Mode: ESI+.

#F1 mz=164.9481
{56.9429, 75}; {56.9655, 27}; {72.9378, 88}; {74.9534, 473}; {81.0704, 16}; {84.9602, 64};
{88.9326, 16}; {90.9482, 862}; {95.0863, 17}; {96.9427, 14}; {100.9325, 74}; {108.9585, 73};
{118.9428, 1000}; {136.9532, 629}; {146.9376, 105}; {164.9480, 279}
Reads as inorganic or metal-containing ion. RT 1.1 min.

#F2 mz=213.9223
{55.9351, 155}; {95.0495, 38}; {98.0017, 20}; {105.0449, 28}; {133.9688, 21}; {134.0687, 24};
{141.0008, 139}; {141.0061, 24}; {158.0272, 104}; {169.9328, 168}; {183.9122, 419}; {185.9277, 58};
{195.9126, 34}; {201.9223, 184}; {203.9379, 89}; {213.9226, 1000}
Reads as inorganic or metal-containing ion. RT 1.1 min.

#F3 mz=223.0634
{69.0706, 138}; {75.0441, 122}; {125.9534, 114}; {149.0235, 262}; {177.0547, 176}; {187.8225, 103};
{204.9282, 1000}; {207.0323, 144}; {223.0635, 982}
Small ions: 75.0441 C3H7O2+, 69.0706 C5H9+. RT 1.1 min.

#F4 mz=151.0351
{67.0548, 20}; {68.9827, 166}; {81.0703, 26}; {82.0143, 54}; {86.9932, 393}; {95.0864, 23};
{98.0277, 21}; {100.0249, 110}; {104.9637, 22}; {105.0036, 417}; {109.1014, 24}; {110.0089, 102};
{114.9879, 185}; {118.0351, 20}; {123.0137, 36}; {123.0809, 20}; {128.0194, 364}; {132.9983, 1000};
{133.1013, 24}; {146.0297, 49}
Reads as magnesium adduct ion (MgC5H7N2O2+). RT 1.1 min.

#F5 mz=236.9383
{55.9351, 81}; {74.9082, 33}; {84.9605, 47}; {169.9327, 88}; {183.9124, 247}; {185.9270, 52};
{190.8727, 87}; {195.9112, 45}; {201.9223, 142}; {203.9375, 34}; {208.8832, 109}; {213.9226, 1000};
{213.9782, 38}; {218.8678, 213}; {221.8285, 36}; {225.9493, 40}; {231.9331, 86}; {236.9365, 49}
Reads as inorganic or metal-containing ion. RT 1.2 min.

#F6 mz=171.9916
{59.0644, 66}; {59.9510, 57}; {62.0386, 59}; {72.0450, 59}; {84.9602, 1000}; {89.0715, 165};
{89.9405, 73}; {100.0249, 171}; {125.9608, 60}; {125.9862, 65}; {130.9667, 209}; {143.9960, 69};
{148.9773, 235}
Reads as inorganic or metal-containing ion. RT 1.2 min.

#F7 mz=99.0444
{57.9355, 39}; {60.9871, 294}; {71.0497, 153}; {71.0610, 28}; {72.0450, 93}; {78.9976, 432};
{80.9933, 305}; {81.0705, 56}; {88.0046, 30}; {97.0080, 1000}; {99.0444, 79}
Losses from the precursor: CO to 71.0497. Small ions: 71.0497 C4H7O+. RT 1.2 min.

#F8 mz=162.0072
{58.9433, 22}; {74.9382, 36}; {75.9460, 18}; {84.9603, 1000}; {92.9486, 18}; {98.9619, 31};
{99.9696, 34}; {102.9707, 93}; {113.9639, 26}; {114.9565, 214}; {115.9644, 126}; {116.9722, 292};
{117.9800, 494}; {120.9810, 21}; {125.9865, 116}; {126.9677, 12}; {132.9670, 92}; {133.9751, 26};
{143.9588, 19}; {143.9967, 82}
Reads as inorganic or metal-containing ion. RT 1.2 min.

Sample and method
Instrument: Q Exactive
Sample metadata: method: C18 reversed phase UPLC, positive mode, Q Exactive; run type: blank
Title: Massive Cotton pos gutcontent faeces
